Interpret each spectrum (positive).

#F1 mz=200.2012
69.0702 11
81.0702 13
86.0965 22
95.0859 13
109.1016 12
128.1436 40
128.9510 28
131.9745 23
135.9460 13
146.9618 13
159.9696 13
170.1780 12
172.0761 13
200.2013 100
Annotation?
Tentative composition C12H26NO+. A better scan would help confirm this. Retention 3.9 min.

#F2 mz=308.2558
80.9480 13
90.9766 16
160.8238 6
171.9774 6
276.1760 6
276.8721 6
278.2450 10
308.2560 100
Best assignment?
Ion formula C17H35NNaO2+; adduct and structure open. This ion alone may not settle the call. Retention 4.8 min.

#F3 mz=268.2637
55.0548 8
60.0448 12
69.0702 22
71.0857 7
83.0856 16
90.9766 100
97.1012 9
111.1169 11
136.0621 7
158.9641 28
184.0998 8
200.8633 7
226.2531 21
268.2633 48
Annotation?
Tentative composition C17H34NO+. Retention 8.2 min.

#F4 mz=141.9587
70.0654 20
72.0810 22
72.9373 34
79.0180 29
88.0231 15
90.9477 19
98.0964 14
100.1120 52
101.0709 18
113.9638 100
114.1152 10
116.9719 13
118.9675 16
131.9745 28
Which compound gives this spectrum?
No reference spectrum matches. No confident formula. Precursor loses CO to 113.9638. Retention 6.0 min.

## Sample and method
Organism or sample type: Parabacteroides merdae
Instrument: Q Exactive
Preparation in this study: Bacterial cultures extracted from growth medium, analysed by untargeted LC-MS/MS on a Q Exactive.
Treatment: no bile acids (control)
Strain: G000433955 | Parabacteroides merdae CL03T12C32
Material: bacterial culture
Time: 72 h
Study: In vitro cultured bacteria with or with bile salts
